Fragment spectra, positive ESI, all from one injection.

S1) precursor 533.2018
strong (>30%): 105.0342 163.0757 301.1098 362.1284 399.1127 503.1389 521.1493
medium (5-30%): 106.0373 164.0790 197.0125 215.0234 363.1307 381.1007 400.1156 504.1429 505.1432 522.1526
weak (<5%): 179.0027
Best ion formula, uncertain: C26H26FN8O4+. The call may need more than this one scan. RT = 6.7 min.
Ranked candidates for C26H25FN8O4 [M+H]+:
C#CCN(Cc1cc2c(=O)[nH]c(C)nc2cc1C)c1ccc(C(=O)NC(CCc2nn[nH]n2)C(=O)O)c(F)c1 (0.50)
something else (0.50)

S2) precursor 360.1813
strong (>30%): 105.0342 [C7H5O+] 163.0759 [C10H11O2+ loss of C10H15NO3]
medium (5-30%): 106.0373 164.0787 197.0133 215.0229
weak (<5%): 179.0013
Tentatively Di(propylene glycol) dibenzoate, CC(COCC(C)OC(=O)c1ccccc1)OC(=O)c1ccccc1 (C20H22O5, [M+NH4]+). Class: Benzene and substituted derivatives. RT = 6.7 min.
Ranked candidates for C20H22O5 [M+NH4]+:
Di(propylene glycol) dibenzoate, CC(COCC(C)OC(=O)c1ccccc1)OC(=O)c1ccccc1 (0.62)
2-(2-benzoyloxypropoxy)propyl benzoate, CC(COC(=O)c1ccccc1)OCC(C)OC(=O)c1ccccc1 (0.14)
2-(1-benzoyloxypropan-2-yloxy)propyl benzoate, CC(COC(=O)c1ccccc1)OC(C)COC(=O)c1ccccc1 (0.06)
3-(3-benzoyloxypropoxy)propyl benzoate, O=C(OCCCOCCCOC(=O)c1ccccc1)c1ccccc1 (0.04)
something else (0.14)

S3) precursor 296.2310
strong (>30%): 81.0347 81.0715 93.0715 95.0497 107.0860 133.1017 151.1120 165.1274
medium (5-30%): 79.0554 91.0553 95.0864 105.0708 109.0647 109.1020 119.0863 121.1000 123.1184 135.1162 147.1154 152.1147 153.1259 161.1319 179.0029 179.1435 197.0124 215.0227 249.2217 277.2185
Tentatively the lipid FA 18:3;O (C18H30O3, [M+H]+). The selected precursor is its M+1 isotope peak. RT = 6.8 min

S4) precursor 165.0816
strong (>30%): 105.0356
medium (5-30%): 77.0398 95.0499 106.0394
Best ion formula, uncertain: C10H11O2+. The selected precursor is its M+2 isotope peak. RT = 6.8 min

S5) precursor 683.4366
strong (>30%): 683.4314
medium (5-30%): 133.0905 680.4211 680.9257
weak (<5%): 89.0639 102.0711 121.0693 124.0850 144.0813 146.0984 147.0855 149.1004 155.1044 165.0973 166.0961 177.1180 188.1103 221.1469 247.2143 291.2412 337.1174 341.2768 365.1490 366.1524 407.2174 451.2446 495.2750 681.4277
Best ion formula, uncertain: C35H64NaO11+. A better scan would help confirm this. RT = 6.9 min

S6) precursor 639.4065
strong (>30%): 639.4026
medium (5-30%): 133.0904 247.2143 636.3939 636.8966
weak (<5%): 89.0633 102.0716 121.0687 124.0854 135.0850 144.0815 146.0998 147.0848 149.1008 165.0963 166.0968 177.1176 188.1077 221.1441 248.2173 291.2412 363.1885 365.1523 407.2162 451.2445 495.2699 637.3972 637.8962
Best ion formula, uncertain: C33H60NaO10+. A better scan would help confirm this. RT = 7.0 min

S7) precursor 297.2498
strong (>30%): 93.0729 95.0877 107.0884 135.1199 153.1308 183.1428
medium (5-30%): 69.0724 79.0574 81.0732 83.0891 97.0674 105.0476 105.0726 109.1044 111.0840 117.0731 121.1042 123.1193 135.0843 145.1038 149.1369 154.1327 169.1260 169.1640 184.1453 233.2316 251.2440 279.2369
Mass differences fit CH2O2 to 251.2440. RT = 7.1 min

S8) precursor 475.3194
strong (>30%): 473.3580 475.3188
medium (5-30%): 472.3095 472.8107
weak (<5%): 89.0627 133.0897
Best ion formula, uncertain: C27H43N2O5+. The call may need more than this one scan. Some main peaks are unassigned, so the spectrum may be mixed. RT = 7.2 min

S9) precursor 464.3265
strong (>30%): 85.1040 89.0621 133.0889 177.1161
medium (5-30%): 102.0724 107.0889 109.1022 [C8H13+] 111.1227 127.0423 144.0838 163.0306 195.1308 207.0554 [C13H7N2O+] 239.1468 251.0888 [C20H11+] 283.1820 [C18H23N2O+ loss of C11H19NO] 289.1702 [C20H21N2+ loss of C9H21NO2] 318.2083 333.1959 [C22H25N2O+ loss of C7H17NO] 337.1679 377.1968 413.2981 419.2437 433.2021 435.1562 451.2141 461.2973 462.3104
Best ion formula, uncertain: C29H42N3O2+. RT = 7.2 min

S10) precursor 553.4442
strong (>30%): 89.0627 133.0891 177.1156 551.3692
medium (5-30%): 71.0893 85.1033 113.1355 134.0898 178.1210 221.1435 333.1949 371.2382 [C15H35N2O8+ loss of C13H26]
weak (<5%): 117.0915 [C6H13O2+] 289.1721 296.1969 327.2168 [C13H31N2O7+] 509.4114
Best ion formula, uncertain: C28H61N2O8+. This ion alone may not settle the call. RT = 7.3 min

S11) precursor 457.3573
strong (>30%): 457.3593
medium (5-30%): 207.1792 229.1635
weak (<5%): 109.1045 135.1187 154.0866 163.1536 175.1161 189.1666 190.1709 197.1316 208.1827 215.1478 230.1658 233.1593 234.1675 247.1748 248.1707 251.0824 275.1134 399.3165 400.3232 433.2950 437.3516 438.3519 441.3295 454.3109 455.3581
Mass differences fit HF to 437.3516. Fragments with one fitting formula: 135.1187 C10H15+. RT = 7.6 min

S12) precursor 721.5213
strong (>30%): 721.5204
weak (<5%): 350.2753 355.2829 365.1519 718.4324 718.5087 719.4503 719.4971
Best ion formula, uncertain: C40H74NaO9+. This ion alone may not settle the call. RT = 7.7 min

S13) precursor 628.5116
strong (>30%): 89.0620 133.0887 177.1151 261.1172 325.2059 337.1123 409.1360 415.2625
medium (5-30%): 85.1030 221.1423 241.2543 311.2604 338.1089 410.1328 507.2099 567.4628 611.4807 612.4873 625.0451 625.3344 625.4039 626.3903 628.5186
Mass differences fit NH3 to 611.4807. Fragments with one fitting formula: 85.1030 C6H13+. RT = 7.8 min

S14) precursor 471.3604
strong (>30%): 121.1031 [C9H13+] 125.1006 161.1390 191.1814 [C14H23+] 197.0092 369.3244 383.3375 384.3396 411.3335 [C27H43N2O+ loss of C2H4O2] 412.3371 435.3378 [C29H43N2O+ loss of 2 H2O] 437.3500 453.3456 [C29H45N2O2+ loss of H2O] 455.3434 469.3311
medium (5-30%): 145.1033 [C11H13+] 203.1833 339.2796 [C23H35N2+ loss of C6H12O3]
Best ion formula, uncertain: C29H47N2O3+. A better scan would help confirm this. RT = 8.0 min

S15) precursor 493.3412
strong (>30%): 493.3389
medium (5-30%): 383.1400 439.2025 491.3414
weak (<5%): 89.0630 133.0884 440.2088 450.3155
Best ion formula, uncertain: C29H46N2NaO3+. This ion alone may not settle the call. RT = 8.0 min

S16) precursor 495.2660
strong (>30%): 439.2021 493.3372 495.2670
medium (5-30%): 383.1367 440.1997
Ion formula C30H40O4P+; adduct and structure open. A better scan would help confirm this. RT = 8.0 min

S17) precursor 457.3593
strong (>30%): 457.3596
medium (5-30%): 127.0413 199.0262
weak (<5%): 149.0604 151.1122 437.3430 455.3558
Best ion formula, uncertain: C30H47O3+. The selected precursor is its M+2 isotope peak. RT = 8.2 min

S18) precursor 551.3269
strong (>30%): 551.3279 [C33H44FN2O4+ precursor]
medium (5-30%): 299.0655 449.2598 451.2664 477.2509 [C29H34FN2O3+ loss of C4H10O] 549.3099
Ion C33H44FN2O4+, likely [M+H]+ of C33H43FN2O4; structure open. A better scan would help confirm this. RT = 8.4 min.
Ranked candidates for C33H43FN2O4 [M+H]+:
Cc1nc2c(cc(C3CCC(C)(C)CC3)n2C)c(-c2cc(F)c3c(c2C)CCCO3)c1C(OC(C)(C)C)C(=O)O (0.27)
something else (0.73)

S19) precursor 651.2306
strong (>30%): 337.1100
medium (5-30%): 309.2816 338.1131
Formula candidates: C31H39O15+ (77% of fragment height). RT = 8.4 min

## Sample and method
Species: Homo sapiens
Instrument: maXis
Preparation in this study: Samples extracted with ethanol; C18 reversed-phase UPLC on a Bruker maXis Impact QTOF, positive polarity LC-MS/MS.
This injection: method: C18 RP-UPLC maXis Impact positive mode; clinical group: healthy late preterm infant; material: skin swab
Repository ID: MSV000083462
